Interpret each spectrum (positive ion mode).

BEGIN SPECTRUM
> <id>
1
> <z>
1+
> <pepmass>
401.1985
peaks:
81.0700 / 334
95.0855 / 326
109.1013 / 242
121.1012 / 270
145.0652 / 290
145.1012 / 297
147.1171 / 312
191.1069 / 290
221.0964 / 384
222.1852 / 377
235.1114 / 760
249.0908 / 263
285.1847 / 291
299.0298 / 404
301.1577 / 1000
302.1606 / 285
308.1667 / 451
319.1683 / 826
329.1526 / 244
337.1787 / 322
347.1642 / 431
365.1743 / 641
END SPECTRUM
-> Fragments with one fitting formula: 147.1171 C11H15+, 95.0855 C7H11+, 81.0700 C6H9+. Elutes at 4.2 min.

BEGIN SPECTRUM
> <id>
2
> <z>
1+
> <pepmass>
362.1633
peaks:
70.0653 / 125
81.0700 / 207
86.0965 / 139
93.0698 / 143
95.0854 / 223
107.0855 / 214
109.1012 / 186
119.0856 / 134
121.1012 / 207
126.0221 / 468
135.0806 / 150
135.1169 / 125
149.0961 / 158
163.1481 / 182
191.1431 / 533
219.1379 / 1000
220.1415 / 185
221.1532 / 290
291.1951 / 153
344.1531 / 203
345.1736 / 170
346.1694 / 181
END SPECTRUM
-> Mass differences fit H2O to 344.1531. Ion formula probably C16H28NO6S+. (p = 0.55). Elutes at 3.0 min.

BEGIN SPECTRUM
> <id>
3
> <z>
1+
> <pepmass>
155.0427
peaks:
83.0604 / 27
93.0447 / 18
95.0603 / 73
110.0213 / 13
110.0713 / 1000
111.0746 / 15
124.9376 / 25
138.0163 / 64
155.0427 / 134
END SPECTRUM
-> The ion is C4H8N2NaO3+. Some main peaks are unassigned, so the spectrum may be mixed. Elutes at 0.3 min.

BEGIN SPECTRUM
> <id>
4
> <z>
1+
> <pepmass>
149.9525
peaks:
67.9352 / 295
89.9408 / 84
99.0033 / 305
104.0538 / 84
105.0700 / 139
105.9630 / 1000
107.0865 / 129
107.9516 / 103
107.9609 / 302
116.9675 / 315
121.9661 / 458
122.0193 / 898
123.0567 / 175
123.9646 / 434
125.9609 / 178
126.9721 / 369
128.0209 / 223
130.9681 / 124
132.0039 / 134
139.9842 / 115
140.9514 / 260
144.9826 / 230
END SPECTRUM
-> Reads as inorganic or metal-containing ion. (p = 0.80). Elutes at 8.6 min.

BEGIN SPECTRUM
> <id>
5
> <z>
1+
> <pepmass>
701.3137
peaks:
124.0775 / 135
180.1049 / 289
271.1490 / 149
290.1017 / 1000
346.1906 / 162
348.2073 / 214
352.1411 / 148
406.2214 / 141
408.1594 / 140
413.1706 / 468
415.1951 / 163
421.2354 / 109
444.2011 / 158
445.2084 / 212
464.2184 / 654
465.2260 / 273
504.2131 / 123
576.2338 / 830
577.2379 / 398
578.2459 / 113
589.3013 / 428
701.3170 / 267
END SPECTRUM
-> Candidate ion formulas, none certain: C42H42FN4O5+ 0.43. Elutes at 4.5 min.

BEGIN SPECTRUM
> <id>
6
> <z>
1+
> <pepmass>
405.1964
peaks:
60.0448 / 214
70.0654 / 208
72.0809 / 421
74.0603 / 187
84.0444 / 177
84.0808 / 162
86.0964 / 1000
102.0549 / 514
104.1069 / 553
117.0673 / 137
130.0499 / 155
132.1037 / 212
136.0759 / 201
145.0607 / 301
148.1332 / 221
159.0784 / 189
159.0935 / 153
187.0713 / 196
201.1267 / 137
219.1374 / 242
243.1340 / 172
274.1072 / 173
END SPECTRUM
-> Fragments with one fitting formula: 104.1069 C5H14NO+, 102.0549 C4H8NO2+, 86.0964 C5H12N+. Elutes at 0.9 min.

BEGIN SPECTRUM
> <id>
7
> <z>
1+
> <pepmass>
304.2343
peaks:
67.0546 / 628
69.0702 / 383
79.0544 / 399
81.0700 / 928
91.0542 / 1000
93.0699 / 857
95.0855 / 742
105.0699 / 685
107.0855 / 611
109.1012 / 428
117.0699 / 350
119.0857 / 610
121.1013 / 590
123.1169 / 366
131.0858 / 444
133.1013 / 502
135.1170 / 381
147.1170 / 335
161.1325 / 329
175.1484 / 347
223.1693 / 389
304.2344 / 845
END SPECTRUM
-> Fragments with one fitting formula: 93.0699 C7H9+, 91.0542 C7H7+, 81.0700 C6H9+. Elutes at 5.3 min.

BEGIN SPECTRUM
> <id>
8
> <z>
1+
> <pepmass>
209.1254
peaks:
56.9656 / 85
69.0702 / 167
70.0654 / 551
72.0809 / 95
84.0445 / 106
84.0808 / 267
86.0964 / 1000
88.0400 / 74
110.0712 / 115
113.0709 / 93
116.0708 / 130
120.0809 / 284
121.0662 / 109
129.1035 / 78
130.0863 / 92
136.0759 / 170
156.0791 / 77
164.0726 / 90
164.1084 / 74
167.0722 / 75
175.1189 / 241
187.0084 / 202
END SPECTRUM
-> Ion formula probably C9H18N2NaO2+. This ion alone may not settle the call. (p = 0.86). Elutes at 1.3 min.

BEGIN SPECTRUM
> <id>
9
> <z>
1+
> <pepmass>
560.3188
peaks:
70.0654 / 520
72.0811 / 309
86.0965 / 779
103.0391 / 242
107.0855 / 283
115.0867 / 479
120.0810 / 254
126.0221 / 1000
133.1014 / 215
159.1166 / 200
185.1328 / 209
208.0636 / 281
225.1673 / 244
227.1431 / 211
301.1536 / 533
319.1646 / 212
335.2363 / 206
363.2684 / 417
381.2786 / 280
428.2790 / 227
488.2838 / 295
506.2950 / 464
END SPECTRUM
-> Mass differences fit C5H8O4 to 428.2790. Fragments with one fitting formula: 115.0867 C5H11N2O+, 86.0965 C5H12N+, 70.0654 C4H8N+. Elutes at 3.4 min.

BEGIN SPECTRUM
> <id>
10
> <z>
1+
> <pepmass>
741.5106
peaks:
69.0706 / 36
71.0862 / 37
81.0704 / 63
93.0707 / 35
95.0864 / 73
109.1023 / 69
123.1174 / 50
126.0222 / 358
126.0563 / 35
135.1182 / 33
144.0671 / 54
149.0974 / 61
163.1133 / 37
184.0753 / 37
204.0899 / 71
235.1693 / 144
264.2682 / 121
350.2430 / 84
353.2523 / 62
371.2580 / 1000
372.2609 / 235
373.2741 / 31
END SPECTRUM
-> Ion formula probably C48H69O6+. (p = 0.79). Elutes at 5.3 min.

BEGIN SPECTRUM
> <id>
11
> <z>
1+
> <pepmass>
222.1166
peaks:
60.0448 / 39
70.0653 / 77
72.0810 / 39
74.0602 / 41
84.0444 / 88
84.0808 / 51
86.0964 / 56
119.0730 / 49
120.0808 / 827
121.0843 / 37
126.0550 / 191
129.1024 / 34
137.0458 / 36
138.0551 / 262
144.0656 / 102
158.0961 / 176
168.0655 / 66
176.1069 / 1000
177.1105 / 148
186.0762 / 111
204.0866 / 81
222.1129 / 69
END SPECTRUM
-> Fragments with one fitting formula: 86.0964 C5H12N+, 84.0808 C5H10N+, 70.0653 C4H8N+. Elutes at 0.7 min.

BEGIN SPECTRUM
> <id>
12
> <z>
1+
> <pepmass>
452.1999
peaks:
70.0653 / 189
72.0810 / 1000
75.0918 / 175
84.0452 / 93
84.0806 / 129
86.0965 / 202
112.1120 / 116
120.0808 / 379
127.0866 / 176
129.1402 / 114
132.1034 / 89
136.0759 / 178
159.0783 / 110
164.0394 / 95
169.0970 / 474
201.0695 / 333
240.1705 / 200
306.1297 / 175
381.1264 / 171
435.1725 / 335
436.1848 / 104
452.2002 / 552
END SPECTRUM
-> Mass differences fit NH3 to 435.1725. Ion formula probably C19H31N3NaO8+. This ion alone may not settle the call. (p = 0.59). Elutes at 1.3 min.

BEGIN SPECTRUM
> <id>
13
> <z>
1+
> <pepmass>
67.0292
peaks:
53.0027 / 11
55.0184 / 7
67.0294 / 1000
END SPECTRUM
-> The ion is C3H3N2+. Possibly formed in the source. Elutes at 7.6 min.

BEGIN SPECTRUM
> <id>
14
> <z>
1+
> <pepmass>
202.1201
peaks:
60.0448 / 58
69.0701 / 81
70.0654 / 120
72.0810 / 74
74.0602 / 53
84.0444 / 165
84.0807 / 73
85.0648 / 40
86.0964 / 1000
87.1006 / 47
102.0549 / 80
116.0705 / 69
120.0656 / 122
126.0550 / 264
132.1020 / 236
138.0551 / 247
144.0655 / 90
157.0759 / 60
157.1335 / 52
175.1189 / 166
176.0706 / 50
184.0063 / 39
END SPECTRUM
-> Fragments with one fitting formula: 120.0656 C4H10NO3+, 86.0964 C5H12N+, 84.0444 C4H6NO+. Elutes at 1.1 min.

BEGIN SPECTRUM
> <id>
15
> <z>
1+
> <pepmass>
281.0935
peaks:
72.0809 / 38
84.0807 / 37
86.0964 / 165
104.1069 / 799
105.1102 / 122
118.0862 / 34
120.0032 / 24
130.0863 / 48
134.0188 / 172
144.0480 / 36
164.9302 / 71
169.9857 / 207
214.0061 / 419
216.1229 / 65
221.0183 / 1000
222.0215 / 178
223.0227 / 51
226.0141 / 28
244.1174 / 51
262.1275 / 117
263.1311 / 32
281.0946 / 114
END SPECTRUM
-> Likely Glycero-3-phosphocholine, C[N+](C)(C)CCOP(=O)([O-])OCC(O)CO (C8H20NO6P, [M+Na]+). What was isolated is the M+1 isotope of that ion. (p = 0.77). Elutes at 0.3 min.

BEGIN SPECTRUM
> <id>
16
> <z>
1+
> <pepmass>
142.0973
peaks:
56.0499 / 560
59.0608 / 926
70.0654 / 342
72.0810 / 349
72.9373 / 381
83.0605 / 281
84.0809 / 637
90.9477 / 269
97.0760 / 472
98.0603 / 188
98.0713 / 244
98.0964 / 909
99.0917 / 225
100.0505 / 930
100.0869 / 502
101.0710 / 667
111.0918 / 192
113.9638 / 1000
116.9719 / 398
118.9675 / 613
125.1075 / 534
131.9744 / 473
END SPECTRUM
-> Mass differences fit C2H2O to 100.0869, C3H6 to 100.0505, HNCO to 99.0917, CH3NO to 97.0760. The ion is C6H12N3O+. (p = 0.95). Elutes at 7.5 min.

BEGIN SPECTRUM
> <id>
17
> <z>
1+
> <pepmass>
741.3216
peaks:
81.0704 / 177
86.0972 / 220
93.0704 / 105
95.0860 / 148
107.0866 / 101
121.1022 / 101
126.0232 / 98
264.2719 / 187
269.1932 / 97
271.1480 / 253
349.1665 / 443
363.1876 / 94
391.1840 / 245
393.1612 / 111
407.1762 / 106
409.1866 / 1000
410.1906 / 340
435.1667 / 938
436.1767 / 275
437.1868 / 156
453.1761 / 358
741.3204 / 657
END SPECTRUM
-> Fragments with one fitting formula: 95.0860 C7H11+, 86.0972 C5H12N+, 81.0704 C6H9+. Elutes at 5.1 min.

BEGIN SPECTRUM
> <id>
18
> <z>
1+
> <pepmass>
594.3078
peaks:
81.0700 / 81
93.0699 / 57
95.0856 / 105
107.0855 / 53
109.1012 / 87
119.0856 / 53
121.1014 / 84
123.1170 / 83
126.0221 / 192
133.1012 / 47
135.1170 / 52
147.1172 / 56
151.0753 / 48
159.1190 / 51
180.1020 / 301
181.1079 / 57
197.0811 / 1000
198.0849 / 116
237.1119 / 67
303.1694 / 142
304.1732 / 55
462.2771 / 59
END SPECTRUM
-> Ion formula probably C31H48NO8S+. (p = 0.78). Elutes at 5.3 min.

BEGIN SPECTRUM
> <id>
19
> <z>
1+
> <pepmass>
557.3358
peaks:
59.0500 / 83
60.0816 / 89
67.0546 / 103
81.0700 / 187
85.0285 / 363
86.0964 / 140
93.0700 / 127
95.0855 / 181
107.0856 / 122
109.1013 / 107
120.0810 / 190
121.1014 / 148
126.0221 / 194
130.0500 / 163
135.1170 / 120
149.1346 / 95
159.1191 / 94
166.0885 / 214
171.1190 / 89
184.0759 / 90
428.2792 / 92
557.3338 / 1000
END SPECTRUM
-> Fragments with one fitting formula: 120.0810 C8H10N+, 85.0285 C4H5O2+, 81.0700 C6H9+. Elutes at 4.5 min.

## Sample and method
Organism: Mus musculus
Acquired on: Q Exactive
Health: obstructive sleep apnea model
Treatment: intermittent hypoxia and hypercapnia
Genotype: Ldlr knockout
Medium: high-fat diet
Time: age 14 weeks
Material: feces
Method: RPLC positive mode Q Exactive
Data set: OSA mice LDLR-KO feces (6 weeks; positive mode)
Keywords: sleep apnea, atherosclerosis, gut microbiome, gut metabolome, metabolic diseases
